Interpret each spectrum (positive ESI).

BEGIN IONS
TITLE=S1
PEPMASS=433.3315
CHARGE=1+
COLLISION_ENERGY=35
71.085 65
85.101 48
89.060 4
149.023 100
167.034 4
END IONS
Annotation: C27H45O4+; most likely C27H44O4 as [M+H]+. No structure assigned. Class: Benzene and substituted derivatives. It comes off at 291 s.
Ranked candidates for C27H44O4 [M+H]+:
  CC(C)CCCCCCCOC(=O)c1ccccc1C(=O)OCCCCCCC(C)C (14%)
  2-O-decyl 1-O-nonyl benzene-1,2-dicarboxylate, CCCCCCCCCCOC(=O)c1ccccc1C(=O)OCCCCCCCCC (9%)
  other (77%)
Fragment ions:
  m/z 71.085 C5H11+
  m/z 85.101 C6H13+
  m/z 149.023 C8H5O3+
  m/z 167.034 C8H7O4+

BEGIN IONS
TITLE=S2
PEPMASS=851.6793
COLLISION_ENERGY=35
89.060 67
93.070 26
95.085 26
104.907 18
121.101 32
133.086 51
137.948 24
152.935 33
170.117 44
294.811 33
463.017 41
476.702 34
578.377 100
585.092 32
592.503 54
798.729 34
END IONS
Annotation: By mass alone: 170.117 C9H16NO2+, 121.101 C9H13+, 95.085 C7H11+, 93.070 C7H9+, 89.060 C4H9O2+. Often a marker: 89.060 (polyethylene glycol unit); isomers are possible. It comes off at 338 s.

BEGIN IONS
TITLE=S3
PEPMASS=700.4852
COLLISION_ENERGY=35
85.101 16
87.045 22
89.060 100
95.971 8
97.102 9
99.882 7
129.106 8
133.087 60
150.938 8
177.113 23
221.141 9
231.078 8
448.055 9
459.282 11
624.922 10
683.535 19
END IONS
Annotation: By mass alone: 89.060 C4H9O2+, 87.045 C4H7O2+, 85.101 C6H13+. Often a marker: 89.060 (polyethylene glycol unit); isomers are possible. It comes off at 307 s.

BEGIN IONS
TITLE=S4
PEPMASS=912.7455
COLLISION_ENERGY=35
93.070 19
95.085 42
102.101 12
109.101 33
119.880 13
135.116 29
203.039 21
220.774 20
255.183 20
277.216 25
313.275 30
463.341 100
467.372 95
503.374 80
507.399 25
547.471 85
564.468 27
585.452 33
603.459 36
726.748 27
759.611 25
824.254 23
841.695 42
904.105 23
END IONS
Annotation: By mass alone: 135.116 C10H15+, 109.101 C8H13+, 95.085 C7H11+, 93.070 C7H9+. It comes off at 358 s.

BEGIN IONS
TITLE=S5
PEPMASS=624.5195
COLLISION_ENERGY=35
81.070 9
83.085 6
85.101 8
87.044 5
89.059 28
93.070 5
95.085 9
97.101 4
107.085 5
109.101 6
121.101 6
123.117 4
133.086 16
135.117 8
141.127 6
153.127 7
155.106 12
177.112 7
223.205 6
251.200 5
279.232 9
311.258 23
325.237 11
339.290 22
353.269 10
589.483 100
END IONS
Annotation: Best ion formula, uncertain: C37H70NO6+. The spectrum may be mixed. It comes off at 323 s.
Fragment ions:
  m/z 81.070 C6H9+
  m/z 83.085 C6H11+
  m/z 85.101 C6H13+
  m/z 87.044 C4H7O2+
  m/z 93.070 C7H9+
  m/z 95.085 C7H11+
  m/z 97.101 C7H13+
  m/z 107.085 C8H11+
  m/z 109.101 C8H13+
  m/z 121.101 C9H13+
  m/z 123.117 C9H15+
  m/z 135.117 C10H15+
  m/z 141.127 C9H17O+
  m/z 153.127 C10H17O+
  m/z 155.106 C9H15O2+
  m/z 223.205 C15H27O+
  m/z 251.200 C16H27O2+
  m/z 279.232 C18H31O2+
  m/z 311.258 C19H35O3+
  m/z 325.237 C19H33O4+
  m/z 339.290 C21H39O3+
  m/z 353.269 C21H37O4+
  m/z 589.483 C37H65O5+

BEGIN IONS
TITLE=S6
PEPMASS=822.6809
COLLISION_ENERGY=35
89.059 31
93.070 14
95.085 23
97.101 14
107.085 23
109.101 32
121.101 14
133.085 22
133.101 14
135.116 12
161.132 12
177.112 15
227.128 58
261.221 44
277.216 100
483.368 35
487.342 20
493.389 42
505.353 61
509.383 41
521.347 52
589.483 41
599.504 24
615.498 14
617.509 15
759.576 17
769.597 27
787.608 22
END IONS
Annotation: Best ion formula, uncertain: C49H92NO8+. It comes off at 373 s.
Fragment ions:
  m/z 93.070 C7H9+
  m/z 95.085 C7H11+
  m/z 97.101 C7H13+
  m/z 107.085 C8H11+
  m/z 109.101 C8H13+
  m/z 121.101 C9H13+
  m/z 135.116 C10H15+
  m/z 161.132 C12H17+
  m/z 227.128 C12H19O4+
  m/z 261.221 C18H29O+
  m/z 277.216 C18H29O2+
  m/z 483.368 C28H51O6+
  m/z 493.389 C30H53O5+
  m/z 509.383 C30H53O6+
  m/z 589.483 C37H65O5+

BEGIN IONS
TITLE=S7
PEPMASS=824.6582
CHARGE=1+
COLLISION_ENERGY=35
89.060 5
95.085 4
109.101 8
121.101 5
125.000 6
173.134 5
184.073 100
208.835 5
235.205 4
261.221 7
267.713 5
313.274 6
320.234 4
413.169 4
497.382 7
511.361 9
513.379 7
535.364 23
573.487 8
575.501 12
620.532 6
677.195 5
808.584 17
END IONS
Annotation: By mass alone: 121.101 C9H13+, 109.101 C8H13+. It comes off at 319 s.

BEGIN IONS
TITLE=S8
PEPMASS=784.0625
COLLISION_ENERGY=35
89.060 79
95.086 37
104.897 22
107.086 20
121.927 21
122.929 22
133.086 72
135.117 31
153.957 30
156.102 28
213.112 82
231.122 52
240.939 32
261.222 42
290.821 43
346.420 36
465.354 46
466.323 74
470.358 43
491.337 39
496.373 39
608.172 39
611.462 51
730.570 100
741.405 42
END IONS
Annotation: By mass alone: 156.102 C8H14NO2+, 135.117 C10H15+, 107.086 C8H11+, 95.086 C7H11+, 89.060 C4H9O2+. Often a marker: 89.060 (polyethylene glycol unit); isomers are possible. The spectrum may be mixed. It comes off at 330 s.

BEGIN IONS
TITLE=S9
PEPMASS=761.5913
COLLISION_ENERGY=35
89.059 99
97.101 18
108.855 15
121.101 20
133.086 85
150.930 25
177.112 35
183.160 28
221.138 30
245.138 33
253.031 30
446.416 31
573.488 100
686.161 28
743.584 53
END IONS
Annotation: Best ion formula, uncertain: C46H81O8+. It comes off at 335 s.
Fragment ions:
  m/z 97.101 C7H13+
  m/z 121.101 C9H13+
  m/z 245.138 C12H21O5+
  m/z 573.488 C37H65O4+

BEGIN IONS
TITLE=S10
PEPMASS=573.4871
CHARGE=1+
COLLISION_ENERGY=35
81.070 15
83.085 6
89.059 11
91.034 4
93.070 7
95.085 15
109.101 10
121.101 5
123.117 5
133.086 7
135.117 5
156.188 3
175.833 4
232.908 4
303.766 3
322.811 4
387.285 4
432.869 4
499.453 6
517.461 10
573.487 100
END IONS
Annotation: Best ion formula, uncertain: C37H65O4+. It comes off at 319 s.
Fragment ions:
  m/z 81.070 C6H9+
  m/z 83.085 C6H11+
  m/z 93.070 C7H9+
  m/z 95.085 C7H11+
  m/z 109.101 C8H13+
  m/z 121.101 C9H13+
  m/z 123.117 C9H15+
  m/z 135.117 C10H15+
  m/z 517.461 C34H61O3+
  m/z 573.487 precursor

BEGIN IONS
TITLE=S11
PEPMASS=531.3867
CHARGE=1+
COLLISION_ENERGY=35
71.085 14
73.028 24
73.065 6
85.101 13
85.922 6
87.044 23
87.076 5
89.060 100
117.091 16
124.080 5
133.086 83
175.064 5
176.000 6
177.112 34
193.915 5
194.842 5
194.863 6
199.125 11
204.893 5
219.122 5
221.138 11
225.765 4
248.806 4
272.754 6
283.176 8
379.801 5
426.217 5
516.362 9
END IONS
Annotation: By mass alone: 117.091 C6H13O2+, 89.060 C4H9O2+, 87.044 C4H7O2+, 85.101 C6H13+, 73.065 C4H9O+, 73.028 C3H5O2+, 71.085 C5H11+. Often a marker: 89.060 (polyethylene glycol unit); isomers are possible. It comes off at 311 s.

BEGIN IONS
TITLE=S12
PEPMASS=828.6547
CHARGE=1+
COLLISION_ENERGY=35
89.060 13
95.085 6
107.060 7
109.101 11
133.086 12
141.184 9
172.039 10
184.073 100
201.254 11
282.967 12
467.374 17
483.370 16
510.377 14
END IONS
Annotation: By mass alone: 109.101 C8H13+, 107.060 C6H7N2+, 95.085 C7H11+, 89.060 C4H9O2+. It comes off at 295 s.

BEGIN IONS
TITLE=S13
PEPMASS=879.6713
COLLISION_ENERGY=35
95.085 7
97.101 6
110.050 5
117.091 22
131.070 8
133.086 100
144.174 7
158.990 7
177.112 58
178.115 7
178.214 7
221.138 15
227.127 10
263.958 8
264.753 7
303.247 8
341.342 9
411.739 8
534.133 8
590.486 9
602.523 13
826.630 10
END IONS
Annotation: By mass alone: 144.174 C9H22N+, 131.070 C6H11O3+, 117.091 C6H13O2+, 97.101 C7H13+, 95.085 C7H11+. The spectrum may be mixed. It comes off at 329 s.

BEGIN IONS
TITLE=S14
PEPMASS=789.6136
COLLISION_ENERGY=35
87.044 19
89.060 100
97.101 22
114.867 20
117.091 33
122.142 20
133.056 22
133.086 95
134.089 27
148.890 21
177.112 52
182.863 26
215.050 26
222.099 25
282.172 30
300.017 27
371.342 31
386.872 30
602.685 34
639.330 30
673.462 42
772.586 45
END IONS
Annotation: Best ion formula, uncertain: C40H86NO13+. The selected precursor is its M+1 isotope peak. It comes off at 372 s.

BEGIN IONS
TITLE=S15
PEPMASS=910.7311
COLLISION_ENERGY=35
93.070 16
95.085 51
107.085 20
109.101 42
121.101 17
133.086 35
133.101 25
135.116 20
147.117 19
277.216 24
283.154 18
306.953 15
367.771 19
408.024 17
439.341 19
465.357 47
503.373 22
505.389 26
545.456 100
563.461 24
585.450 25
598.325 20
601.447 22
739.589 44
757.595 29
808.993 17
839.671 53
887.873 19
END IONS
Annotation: By mass alone: 147.117 C11H15+, 135.116 C10H15+, 121.101 C9H13+, 109.101 C8H13+, 107.085 C8H11+, 95.085 C7H11+, 93.070 C7H9+. The spectrum may be mixed. It comes off at 293 s.

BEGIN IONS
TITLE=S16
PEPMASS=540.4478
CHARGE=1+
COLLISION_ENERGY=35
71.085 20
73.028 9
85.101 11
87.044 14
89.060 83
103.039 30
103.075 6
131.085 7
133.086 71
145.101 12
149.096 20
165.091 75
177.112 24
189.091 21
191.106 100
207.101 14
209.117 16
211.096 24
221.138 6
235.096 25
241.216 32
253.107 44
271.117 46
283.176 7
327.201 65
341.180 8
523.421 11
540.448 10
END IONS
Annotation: Best ion formula, uncertain: C29H58N5O4+. This spectrum alone may not be enough to confirm it. The spectrum may be mixed. It comes off at 317 s.
Fragment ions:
  m/z 71.085 C5H11+
  m/z 73.028 C3H5O2+
  m/z 85.101 C6H13+
  m/z 87.044 C4H7O2+
  m/z 103.039 C4H7O3+
  m/z 103.075 C5H11O2+
  m/z 131.085 C10H11+
  m/z 145.101 C11H13+
  m/z 149.096 C10H13O+
  m/z 165.091 C10H13O2+
  m/z 189.091 C12H13O2+
  m/z 191.106 C12H15O2+
  m/z 207.101 C12H15O3+
  m/z 209.117 C12H17O3+
  m/z 211.096 C11H15O4+
  m/z 235.096 C13H15O4+
  m/z 241.216 C15H29O2+
  m/z 283.176 C13H23N4O3+
  m/z 327.201 C15H27N4O4+
  m/z 523.421 C29H55N4O4+
  m/z 540.448 precursor

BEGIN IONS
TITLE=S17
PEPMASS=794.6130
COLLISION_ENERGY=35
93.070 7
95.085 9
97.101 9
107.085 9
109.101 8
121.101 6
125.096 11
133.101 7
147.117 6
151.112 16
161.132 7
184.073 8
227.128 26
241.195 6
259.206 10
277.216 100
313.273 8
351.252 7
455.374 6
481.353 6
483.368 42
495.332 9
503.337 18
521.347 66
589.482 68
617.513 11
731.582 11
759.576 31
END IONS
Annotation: Losses from the precursor: H2O + NH3 to 759.576. By mass alone: 161.132 C12H17+, 151.112 C10H15O+, 147.117 C11H15+, 125.096 C8H13O+, 121.101 C9H13+, 109.101 C8H13+, 107.085 C8H11+, 97.101 C7H13+, 95.085 C7H11+, 93.070 C7H9+. It comes off at 371 s.

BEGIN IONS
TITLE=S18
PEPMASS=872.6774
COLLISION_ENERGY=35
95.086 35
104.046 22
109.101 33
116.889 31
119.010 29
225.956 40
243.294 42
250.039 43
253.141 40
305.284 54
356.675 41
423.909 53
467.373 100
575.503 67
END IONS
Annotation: By mass alone: 109.101 C8H13+, 95.086 C7H11+. It comes off at 311 s.

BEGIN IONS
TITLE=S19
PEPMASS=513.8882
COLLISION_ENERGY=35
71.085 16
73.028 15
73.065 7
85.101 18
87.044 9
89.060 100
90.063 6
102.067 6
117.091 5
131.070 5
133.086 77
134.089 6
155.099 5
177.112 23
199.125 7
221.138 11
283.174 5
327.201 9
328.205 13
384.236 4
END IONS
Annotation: By mass alone: 117.091 C6H13O2+, 89.060 C4H9O2+, 87.044 C4H7O2+, 85.101 C6H13+, 73.065 C4H9O+, 73.028 C3H5O2+, 71.085 C5H11+. Often a marker: 89.060 (polyethylene glycol unit); isomers are possible. The spectrum may be mixed. It comes off at 367 s.

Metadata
Sample origin: Homo sapiens
MS platform: Obitrap ID-X Tribrid
Run details: time: 2-10 days (fresh, pre-placement); clinical group: deceased body donor; decomposition stage: Fresh; material: tibial bone; method: reversed-phase C18, positive ESI, lipidomics
Study: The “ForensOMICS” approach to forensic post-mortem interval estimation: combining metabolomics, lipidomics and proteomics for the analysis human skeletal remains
